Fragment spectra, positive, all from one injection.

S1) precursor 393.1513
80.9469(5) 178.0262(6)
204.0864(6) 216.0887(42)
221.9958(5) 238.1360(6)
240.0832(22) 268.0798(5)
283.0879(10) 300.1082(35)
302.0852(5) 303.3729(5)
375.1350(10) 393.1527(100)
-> Tentative composition C16H21N6O6+. A better scan would help confirm this. Observed at 135 s.
Candidates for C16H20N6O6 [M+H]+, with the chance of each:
  COC(=O)NC(C(=O)OC)C(O)Cc1c(C)nc2n(C)c3nc[nH]c3c(=O)n12: 0.27
  other: 0.73
Annotated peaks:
  393.1527 C16H21N6O6+ (precursor)
  300.1082 C14H14N5O3+ loss of C2H7NO3
  268.0798 C12H14NO6+

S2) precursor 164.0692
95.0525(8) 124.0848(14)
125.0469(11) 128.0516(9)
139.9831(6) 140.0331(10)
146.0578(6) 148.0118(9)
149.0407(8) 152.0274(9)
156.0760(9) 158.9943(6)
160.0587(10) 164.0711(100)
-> Tentative composition C9H10NO2+. A better scan would help confirm this. Observed at 139 s.

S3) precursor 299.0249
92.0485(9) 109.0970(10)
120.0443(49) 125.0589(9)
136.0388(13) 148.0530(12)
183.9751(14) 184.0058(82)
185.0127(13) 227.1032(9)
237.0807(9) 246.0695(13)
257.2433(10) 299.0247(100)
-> Ion C10H11N4O3S2+, likely [M+H]+ of C10H10N4O3S2; structure open. A better scan would help confirm this. Observed at 147 s.
Candidates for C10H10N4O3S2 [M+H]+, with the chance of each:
  Cc1nnc(NS(=O)(=O)c2ccc(NC=O)cc2)s1 (in silico): 0.11
  4-[(5-methyl-1,3,4-thiadiazol-2-yl)sulfamoyl]benzamide, Cc1nnc(NS(=O)(=O)c2ccc(C(N)=O)cc2)s1: 0.04
  other: 0.85
Annotated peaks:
  299.0247 C10H11N4O3S2+ (precursor)
  185.0127 C5H5N4O2S+
  184.0058 C7H6NO3S+
  136.0388 C7H6NO2+
  125.0589 C7H9O2+
  120.0443 C7H6NO+
  92.0485 C6H6N+

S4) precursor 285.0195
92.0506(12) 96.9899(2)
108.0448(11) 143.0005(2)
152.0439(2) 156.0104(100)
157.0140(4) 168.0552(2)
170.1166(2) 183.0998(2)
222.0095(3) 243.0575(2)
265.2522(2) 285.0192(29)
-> [M+H]+ of C10H9ClN4O2S, probably Sulfachloropyridazine, Nc1ccc(S(=O)(=O)Nc2ccc(Cl)nn2)cc1. Observed at 150 s.
Candidates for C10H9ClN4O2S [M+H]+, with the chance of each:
  Sulfachloropyridazine, Nc1ccc(S(=O)(=O)Nc2ccc(Cl)nn2)cc1: 0.73
  Sulfaclozine, Nc1ccc(S(=O)(=O)Nc2cncc(Cl)n2)cc1: 0.09
  other: 0.18
Annotated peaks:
  285.0192 C10H10ClN4O2S+ (precursor)
  156.0104 C6H6NO2S+
  108.0448 C6H6NO+
  92.0506 C6H6N+

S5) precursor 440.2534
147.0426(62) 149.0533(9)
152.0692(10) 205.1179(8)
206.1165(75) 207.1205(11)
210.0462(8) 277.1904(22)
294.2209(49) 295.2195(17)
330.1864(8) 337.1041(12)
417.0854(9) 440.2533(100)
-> Ion C25H34N3O4+, likely [M+H]+ of C25H33N3O4; structure open. Observed at 150 s.
Candidates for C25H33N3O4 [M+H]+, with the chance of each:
  O=C(C=Cc1ccc(O)cc1)NCCCCNCCCNC(=O)CCc1ccc(O)cc1 (in silico): 0.20
  other: 0.80
Annotated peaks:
  440.2533 C25H34N3O4+ (precursor)
  330.1864 C23H24NO+
  294.2209 C21H28N+
  277.1904 C16H25N2O2+
  206.1165 C12H16NO2+
  205.1179 C8H17N2O4+
  152.0692 C8H10NO2+

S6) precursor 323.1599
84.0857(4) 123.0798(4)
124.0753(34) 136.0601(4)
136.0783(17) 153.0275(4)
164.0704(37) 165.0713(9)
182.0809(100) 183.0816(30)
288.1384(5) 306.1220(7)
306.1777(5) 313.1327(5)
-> Tentative composition C16H23N2O5+. A better scan would help confirm this. Observed at 156 s.
Annotated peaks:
  182.0809 C9H12NO3+
  164.0704 C9H10NO2+
  136.0601 C4H10NO4+
  124.0753 C7H10NO+
  123.0798 C8H11O+

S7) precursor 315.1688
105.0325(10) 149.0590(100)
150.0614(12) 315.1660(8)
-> Ion C16H24N2NaO3+, likely [M+Na]+ of C16H24N2O3; structure open. A better scan would help confirm this. Observed at 156 s.
Annotated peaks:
  315.1660 C16H24N2NaO3+ (precursor)
  149.0590 C9H9O2+
  105.0325 C7H5O+

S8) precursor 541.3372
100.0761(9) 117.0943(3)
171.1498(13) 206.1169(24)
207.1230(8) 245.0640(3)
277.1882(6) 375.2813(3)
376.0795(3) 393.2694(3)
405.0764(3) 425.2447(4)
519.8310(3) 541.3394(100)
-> Tentative composition C30H45N4O5+. A better scan would help confirm this. Observed at 161 s.
Annotated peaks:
  541.3394 C30H45N4O5+ (precursor)
  425.2447 C25H33N2O4+
  375.2813 C26H35N2+
  206.1169 C12H16NO2+
  171.1498 C9H19N2O+
  100.0761 C5H10NO+

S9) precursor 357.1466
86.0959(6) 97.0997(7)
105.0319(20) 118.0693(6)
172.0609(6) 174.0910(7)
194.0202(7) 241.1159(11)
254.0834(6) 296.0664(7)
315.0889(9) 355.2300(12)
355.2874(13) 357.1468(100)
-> Tentative composition C19H21N2O5+. A better scan would help confirm this. Observed at 162 s.

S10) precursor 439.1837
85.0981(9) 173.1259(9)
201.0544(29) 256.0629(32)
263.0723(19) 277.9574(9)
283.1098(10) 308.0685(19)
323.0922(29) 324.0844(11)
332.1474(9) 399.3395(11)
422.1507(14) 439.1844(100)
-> Tentative composition C24H27N2O6+. A better scan would help confirm this. Observed at 162 s.

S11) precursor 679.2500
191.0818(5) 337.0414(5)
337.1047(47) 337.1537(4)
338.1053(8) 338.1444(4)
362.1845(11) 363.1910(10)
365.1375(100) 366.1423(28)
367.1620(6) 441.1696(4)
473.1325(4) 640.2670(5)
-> Tentative composition C35H35N8O5S+. A better scan would help confirm this. Observed at 163 s.
Candidates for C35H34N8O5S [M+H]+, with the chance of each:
  [C-]#[N+]C(=Cc1cc2c(s1)-c1ccc(N(C)CCOC(=O)NCc3ccc(COc4nc(N)nc5nc[nH]c45)cc3)cc1C2(C)C)C(=O)OC: 0.22
  COC(=O)C(C#N)=Cc1cc2c(s1)-c1ccc(N(C)CCOC(=O)NCc3ccc(COc4nc(N)nc5nc[nH]c45)cc3)cc1C2(C)C: 0.09
  other: 0.69

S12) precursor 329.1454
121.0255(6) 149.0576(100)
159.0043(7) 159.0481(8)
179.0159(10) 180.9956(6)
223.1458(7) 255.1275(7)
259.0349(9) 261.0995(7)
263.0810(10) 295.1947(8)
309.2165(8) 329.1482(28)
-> Ion C16H22N2NaO4+, likely [M+Na]+ of C16H22N2O4; structure open. This ion alone may not settle the call. Observed at 166 s.
Annotated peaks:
  329.1482 C16H22N2NaO4+ (precursor)
  159.0043 C7H4NaO3+
  149.0576 C7H10NaO2+
  121.0255 C5H6NaO2+

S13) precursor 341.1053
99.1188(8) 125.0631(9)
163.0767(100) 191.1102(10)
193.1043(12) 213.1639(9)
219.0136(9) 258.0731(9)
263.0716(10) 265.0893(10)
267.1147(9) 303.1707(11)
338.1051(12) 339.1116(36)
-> Tentative composition C19H17O6+. A better scan would help confirm this. Observed at 166 s.

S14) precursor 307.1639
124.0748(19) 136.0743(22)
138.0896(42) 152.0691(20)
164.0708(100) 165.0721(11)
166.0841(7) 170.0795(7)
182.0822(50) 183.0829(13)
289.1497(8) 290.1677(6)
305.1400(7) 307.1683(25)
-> Ion C16H23N2O4+, likely [M+H]+ of C16H22N2O4; structure open. A better scan would help confirm this. Observed at 170 s.
Annotated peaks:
  182.0822 C9H12NO3+
  170.0795 C8H12NO3+
  164.0708 C9H10NO2+
  152.0691 C8H10NO2+
  136.0743 C8H10NO+
  124.0748 C7H10NO+

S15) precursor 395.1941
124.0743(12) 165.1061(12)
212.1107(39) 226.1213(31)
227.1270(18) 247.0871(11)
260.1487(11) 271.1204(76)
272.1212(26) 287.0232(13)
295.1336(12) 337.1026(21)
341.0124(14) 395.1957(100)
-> Tentative composition C23H27N2O4+. A better scan would help confirm this. Observed at 175 s.
Annotated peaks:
  395.1957 C23H27N2O4+ (precursor)
  295.1336 C19H19O3+
  247.0871 C16H11N2O+
  227.1270 C12H19O4+
  226.1213 C15H16NO+
  124.0743 C7H10NO+

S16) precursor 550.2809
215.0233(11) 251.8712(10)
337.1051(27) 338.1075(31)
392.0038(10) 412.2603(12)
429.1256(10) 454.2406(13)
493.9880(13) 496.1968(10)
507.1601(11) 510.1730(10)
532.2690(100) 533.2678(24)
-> Tentative composition C27H45NNaO7S+. This ion alone may not settle the call. Observed at 176 s.
Annotated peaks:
  532.2690 C27H43NNaO6S+ loss of H2O
  338.1075 C16H20NO5S+
  337.1051 C15H22NaO5S+

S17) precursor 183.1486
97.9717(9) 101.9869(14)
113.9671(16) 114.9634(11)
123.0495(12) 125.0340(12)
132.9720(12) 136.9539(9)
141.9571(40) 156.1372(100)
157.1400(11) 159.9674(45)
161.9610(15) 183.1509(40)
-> Ion formula C10H19N2O+; adduct and structure open. A better scan would help confirm this. Much of the strong signal is not assigned to this ion. Observed at 179 s.

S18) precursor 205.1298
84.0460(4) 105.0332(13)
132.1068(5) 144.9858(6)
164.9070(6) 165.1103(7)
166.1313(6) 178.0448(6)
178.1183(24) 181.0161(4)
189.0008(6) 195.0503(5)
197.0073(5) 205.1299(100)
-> Tentative composition C10H18N2NaO+. A better scan would help confirm this. Observed at 181 s.

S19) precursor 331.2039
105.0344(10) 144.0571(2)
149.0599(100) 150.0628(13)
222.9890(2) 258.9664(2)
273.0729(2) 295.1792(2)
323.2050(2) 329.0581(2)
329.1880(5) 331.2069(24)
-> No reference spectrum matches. Tentative formulas, best first: C17H32O4P+, score 0.19. Observed at 186 s.

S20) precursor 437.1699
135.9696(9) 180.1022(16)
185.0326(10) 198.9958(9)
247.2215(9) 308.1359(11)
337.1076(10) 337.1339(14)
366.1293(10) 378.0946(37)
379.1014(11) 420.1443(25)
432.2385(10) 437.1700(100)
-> Tentative composition C24H25N2O6+. A better scan would help confirm this. Observed at 190 s.
Annotated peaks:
  437.1700 C24H25N2O6+ (precursor)
  420.1443 C24H22NO6+ loss of NH3
  378.0946 C21H16NO6+ loss of C3H9N
  337.1339 C23H17N2O+
  337.1076 C20H17O5+
  180.1022 C10H14NO2+

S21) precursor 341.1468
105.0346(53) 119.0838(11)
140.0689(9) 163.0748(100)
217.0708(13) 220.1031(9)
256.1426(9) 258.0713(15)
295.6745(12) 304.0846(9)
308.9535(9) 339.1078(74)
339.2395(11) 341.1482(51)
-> Tentative composition C17H22N2NaO4+. A better scan would help confirm this. Observed at 192 s.

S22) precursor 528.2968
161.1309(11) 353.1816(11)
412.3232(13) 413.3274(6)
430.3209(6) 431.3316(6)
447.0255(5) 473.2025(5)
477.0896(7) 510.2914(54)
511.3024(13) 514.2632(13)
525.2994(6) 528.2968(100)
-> Tentative composition C27H46NO7S+. A better scan would help confirm this. Observed at 195 s.
Annotated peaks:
  528.2968 C27H46NO7S+ (precursor)
  510.2914 C27H44NO6S+ loss of H2O
  412.3232 C24H46NO2S+
  161.1309 C12H17+

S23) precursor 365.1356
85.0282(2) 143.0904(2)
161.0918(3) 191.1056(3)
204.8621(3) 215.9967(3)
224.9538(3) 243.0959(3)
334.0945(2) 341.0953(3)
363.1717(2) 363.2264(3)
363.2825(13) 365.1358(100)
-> Ion formula C20H22NaO5+; adduct and structure open. This ion alone may not settle the call. Observed at 196 s.

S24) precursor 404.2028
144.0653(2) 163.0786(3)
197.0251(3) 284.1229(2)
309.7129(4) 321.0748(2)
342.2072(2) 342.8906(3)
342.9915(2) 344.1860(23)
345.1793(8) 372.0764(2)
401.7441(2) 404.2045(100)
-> Tentative composition C20H31NNaO6+. A better scan would help confirm this. Observed at 197 s.

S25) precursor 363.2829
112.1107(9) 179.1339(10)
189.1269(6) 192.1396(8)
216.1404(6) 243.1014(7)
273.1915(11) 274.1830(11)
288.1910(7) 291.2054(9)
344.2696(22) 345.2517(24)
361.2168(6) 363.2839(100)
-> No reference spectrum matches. No confident formula. Low-mass fragments fit 112.1107 C7H14N+. Observed at 199 s.

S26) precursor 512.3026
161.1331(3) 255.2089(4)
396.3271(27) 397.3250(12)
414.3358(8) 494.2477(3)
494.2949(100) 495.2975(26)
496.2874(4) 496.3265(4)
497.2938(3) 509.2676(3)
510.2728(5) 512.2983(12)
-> Ion C27H46NO6S+, likely [M+H]+ of C27H45NO6S; structure open. Observed at 201 s.
Candidates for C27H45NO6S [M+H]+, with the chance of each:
  CC1CNC2C(C)C3C(CC4C5CCC6CC(OS(=O)(=O)O)CCC6(C)C5CCC43C)OC2(O)C1 (in silico): 0.15
  other: 0.85
Annotated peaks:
  512.2983 C27H46NO6S+ (precursor)
  494.2949 C27H44NO5S+ loss of H2O
  414.3358 C27H44NO2+ loss of H2O4S
  396.3271 C24H46NOS+

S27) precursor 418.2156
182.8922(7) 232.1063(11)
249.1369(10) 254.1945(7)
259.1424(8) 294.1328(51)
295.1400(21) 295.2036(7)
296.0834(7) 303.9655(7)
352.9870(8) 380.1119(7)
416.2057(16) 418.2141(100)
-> Tentative composition C25H28N3O3+. A better scan would help confirm this. Observed at 204 s.

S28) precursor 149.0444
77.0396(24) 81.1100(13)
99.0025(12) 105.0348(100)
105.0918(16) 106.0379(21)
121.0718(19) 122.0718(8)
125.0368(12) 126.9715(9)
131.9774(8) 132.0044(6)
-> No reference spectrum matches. No confident formula. Low-mass fragments fit 77.0396 C6H5+. Observed at 204 s.

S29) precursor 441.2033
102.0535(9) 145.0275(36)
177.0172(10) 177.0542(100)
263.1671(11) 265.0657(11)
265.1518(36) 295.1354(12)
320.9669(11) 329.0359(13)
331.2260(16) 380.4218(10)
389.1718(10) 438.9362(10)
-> Likely Diferuloyl putrescine, COc1cc(C=CC(=O)NCCCCNC(=O)C=Cc2ccc(O)c(OC)c2)ccc1O or a close isomer (C24H28N2O6, [M+H]+). Observed at 208 s.
Candidates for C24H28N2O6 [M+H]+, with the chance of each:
  Diferuloyl putrescine, COc1cc(C=CC(=O)NCCCCNC(=O)C=Cc2ccc(O)c(OC)c2)ccc1O: 0.44
  COc1ccc(C=CC(=O)NCCCCNC(=O)C=Cc2ccc(OC)c(O)c2)cc1O: 0.11
  other: 0.45
Annotated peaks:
  389.1718 C20H25N2O6+ loss of C4H4
  177.0542 C10H9O3+
  177.0172 C9H5O4+
  145.0275 C9H5O2+
  102.0535 C4H8NO2+

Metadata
Source: Homo sapiens
MS platform: impact
Preparation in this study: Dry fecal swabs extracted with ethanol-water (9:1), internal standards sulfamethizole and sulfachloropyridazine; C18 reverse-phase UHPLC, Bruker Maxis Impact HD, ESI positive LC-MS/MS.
Extract: ethanol-water (9:1)
Material: feces
Clinical group: healthy
Method: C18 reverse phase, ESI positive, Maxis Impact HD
Time: day 12
Dataset: Malawi Legume Study
Tags: Stool, metabolomics
MassIVE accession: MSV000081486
